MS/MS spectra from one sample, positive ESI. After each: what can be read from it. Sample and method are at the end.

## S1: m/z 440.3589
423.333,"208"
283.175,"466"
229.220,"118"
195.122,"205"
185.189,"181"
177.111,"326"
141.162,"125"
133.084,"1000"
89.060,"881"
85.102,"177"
C22H50NO7+; most likely C22H46O7 as [M+NH4]+. No structure assigned. Likely class: Organooxygen compounds. tR 426 s.
Annotated peaks: 85.102: C6H13+; 89.060: C4H9O2+; 177.111: C8H17O4+; 195.122: C8H19O5+; 283.175: C12H27O7+; 423.333: C22H47O7+ loss of NH3
Ranked candidates for C22H46O7 [M+NH4]+: CCCCCCCCCCOCCOCCOCCOCCOCCOCCO: 0.45; CC(C)CCCCCCCOCCOCCOCCOCCOCCOCCO: 0.06; something else: 0.49

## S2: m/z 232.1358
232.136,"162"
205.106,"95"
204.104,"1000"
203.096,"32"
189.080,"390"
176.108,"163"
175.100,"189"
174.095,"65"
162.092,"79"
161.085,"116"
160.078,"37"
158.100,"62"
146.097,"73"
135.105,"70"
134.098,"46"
Mass differences fit C2H4 to 204.104. tR 316 s.

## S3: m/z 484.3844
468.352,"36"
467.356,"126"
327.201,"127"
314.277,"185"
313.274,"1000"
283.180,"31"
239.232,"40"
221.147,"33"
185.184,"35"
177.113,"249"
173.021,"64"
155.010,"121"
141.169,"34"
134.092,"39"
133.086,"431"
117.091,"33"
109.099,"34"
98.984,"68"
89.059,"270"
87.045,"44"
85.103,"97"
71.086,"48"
C24H54NO8+; most likely C24H50O8 as [M+NH4]+. No structure assigned. tR 426 s.

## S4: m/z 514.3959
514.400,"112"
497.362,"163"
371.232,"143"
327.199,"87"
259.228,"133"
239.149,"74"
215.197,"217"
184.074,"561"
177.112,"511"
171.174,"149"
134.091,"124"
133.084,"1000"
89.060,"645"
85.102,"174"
Fragments with one fitting formula: 89.060 C4H9O2+, 85.102 C6H13+. Often a marker: 89.060 (polyethylene glycol unit); isomers are possible. tR 403 s.

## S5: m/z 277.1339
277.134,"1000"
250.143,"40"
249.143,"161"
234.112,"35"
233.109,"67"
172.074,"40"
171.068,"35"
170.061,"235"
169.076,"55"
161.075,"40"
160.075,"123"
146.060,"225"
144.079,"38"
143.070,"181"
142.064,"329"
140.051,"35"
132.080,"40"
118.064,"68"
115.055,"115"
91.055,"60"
Fragments with one fitting formula: 142.064 C10H8N+, 132.080 C9H10N+, 115.055 C9H7+. tR 393 s.

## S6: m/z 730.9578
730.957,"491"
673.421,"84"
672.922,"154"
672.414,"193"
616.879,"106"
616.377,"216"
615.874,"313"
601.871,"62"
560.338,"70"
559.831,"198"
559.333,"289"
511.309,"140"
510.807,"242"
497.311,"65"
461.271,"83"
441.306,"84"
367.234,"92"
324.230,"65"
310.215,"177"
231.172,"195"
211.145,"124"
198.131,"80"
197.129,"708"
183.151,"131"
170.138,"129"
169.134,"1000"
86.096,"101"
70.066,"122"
Fragments with one fitting formula: 169.134 C9H17N2O+, 86.096 C5H12N+. tR 301 s.

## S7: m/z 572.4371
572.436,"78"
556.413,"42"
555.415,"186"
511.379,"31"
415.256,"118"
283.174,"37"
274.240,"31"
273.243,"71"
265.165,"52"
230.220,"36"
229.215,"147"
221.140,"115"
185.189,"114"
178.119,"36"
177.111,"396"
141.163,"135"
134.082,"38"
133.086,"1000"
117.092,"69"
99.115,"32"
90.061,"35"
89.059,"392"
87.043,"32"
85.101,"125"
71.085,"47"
Tentatively CCCCCCCCCCOCCOCCOCCOCCOCCOCCOCCOCCOCCO or a related isomer (C28H58O10, [M+NH4]+). Likely class: Organooxygen compounds. tR 426 s.
Annotated peaks: 71.085: C5H11+; 85.101: C6H13+; 89.059: C4H9O2+; 117.092: C6H13O2+; 141.163: C10H21+; 177.111: C8H17O4+; 221.140: C13H19NO2+•; 229.215: C14H29O2+; 265.165: C12H25O6+; 273.243: C16H33O3+; 572.436: C28H62NO10+ precursor
Ranked candidates for C28H58O10 [M+NH4]+: CCCCCCCCCCOCCOCCOCCOCCOCCOCCOCCOCCOCCO: 0.53; CC(C)CCCCCCCOCCOCCOCCOCCOCCOCCOCCOCCOCCO: 0.04; something else: 0.43

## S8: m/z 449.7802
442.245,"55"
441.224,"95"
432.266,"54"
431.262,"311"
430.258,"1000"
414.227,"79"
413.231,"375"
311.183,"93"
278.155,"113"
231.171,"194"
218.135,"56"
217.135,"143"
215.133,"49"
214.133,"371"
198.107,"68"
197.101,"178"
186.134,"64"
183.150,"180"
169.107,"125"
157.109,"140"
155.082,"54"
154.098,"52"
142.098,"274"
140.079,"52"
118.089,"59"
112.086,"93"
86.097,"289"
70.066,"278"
Fragments with one fitting formula: 169.107 C7H13N4O+, 86.097 C5H12N+, 70.066 C4H8N+. Often a marker: 86.097 (leucine or isoleucine immonium), 70.066 (proline immonium); isomers are possible. tR 291 s.

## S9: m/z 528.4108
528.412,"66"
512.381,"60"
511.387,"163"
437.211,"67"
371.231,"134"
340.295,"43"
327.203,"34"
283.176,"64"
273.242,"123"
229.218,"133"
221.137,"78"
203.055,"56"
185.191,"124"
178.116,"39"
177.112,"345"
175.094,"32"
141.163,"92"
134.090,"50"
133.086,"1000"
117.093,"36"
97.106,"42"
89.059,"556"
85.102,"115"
Tentatively CCCCCCCCCCOCCOCCOCCOCCOCCOCCOCCOCCO or a related isomer (C26H54O9, [M+NH4]+). tR 426 s.
Annotated peaks: 85.102: C6H13+; 89.059: C4H9O2+; 141.163: C10H21+; 177.112: C8H17O4+; 185.191: C12H25O+; 203.055: C8H11O6+; 273.242: C16H33O3+; 283.176: C12H27O7+; 512.381: C25H54NO9+ loss of CH4; 528.412: C26H58NO9+ precursor
Ranked candidates for C26H54O9 [M+NH4]+: CCCCCCCCCCOCCOCCOCCOCCOCCOCCOCCOCCO: 0.58; CC(C)CCCCCCCOCCOCCOCCOCCOCCOCCOCCOCCO: 0.04; something else: 0.38

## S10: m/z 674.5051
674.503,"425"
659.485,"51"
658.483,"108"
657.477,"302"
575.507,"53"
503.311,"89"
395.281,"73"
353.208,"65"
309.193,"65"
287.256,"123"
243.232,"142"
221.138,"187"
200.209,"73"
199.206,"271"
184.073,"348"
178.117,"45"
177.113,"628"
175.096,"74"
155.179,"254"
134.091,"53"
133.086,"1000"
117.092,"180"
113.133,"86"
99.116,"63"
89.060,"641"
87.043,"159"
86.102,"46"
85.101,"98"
Mass differences fit NH3 to 657.477. Fragments with one fitting formula: 155.179 C11H23+, 117.092 C6H13O2+, 113.133 C8H17+, 99.116 C7H15+, 89.060 C4H9O2+, 85.101 C6H13+. Often a marker: 89.060 (polyethylene glycol unit); isomers are possible. tR 447 s.

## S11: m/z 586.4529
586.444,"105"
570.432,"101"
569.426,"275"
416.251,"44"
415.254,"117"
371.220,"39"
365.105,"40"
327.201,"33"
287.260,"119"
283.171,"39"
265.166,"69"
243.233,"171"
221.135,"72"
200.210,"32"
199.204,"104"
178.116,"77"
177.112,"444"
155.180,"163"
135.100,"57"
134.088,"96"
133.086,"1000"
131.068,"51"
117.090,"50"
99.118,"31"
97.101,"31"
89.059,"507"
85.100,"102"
Tentatively CCCCCCCCCCCOCCOCCOCCOCCOCCOCCOCCOCCOCCO or a related isomer (C29H60O10, [M+NH4]+). Likely class: Organooxygen compounds. tR 448 s.
Annotated peaks: 89.059: C4H9O2+; 155.180: C11H23+; 177.112: C8H17O4+; 287.260: C20H33N+•; 415.254: C18H39O10+; 416.251: C17H38NO10+; 569.426: C29H61O10+ loss of NH3
Ranked candidates for C29H60O10 [M+NH4]+: CCCCCCCCCCCOCCOCCOCCOCCOCCOCCOCCOCCOCCO: 0.67; something else: 0.33

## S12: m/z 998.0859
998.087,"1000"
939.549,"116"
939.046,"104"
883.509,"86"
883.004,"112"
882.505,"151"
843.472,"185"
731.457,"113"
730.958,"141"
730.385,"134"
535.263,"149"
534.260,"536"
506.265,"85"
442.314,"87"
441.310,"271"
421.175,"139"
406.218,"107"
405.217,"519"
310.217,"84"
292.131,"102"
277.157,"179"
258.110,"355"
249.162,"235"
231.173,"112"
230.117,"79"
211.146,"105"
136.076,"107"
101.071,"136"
Fragments with one fitting formula: 136.076 C8H10NO+, 101.071 C4H9N2O+. Often a marker: 136.076 (tyrosine immonium); isomers are possible. tR 305 s.

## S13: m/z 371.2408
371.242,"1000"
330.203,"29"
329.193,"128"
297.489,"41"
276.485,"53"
C18H36NaO6+; most likely C18H36O6 as [M+Na]+. No structure assigned. tR 340 s.
Annotated peaks: 329.193: C15H30NaO6+ loss of C3H6; 371.242: C18H36NaO6+ precursor

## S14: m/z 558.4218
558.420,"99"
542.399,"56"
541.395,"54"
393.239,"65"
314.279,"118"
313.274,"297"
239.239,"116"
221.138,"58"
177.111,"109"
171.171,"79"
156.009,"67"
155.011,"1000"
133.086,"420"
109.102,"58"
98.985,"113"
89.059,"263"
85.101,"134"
Fragments with one fitting formula: 89.059 C4H9O2+, 85.101 C6H13+. Often a marker: 89.059 (polyethylene glycol unit); isomers are possible. tR 405 s.

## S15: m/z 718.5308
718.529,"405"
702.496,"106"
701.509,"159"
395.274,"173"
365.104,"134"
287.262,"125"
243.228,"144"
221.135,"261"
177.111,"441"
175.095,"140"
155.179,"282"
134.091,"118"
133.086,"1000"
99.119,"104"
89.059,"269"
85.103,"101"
Fragments with one fitting formula: 155.179 C11H23+, 89.059 C4H9O2+. Often a marker: 89.059 (polyethylene glycol unit); isomers are possible. tR 447 s.

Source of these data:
Source given for the study: food metagenome
Acquired on: maXis
Study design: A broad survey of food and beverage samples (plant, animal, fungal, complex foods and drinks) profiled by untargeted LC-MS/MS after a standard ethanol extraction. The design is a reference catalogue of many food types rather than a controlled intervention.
Food category: food_source_plant
Method: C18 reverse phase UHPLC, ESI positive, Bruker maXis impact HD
Setting: liquid
Material: Infant_formula_NFS
Extract: ethanol-water (9:1)
Title: GFOP - Food - Beverage - Data set 1
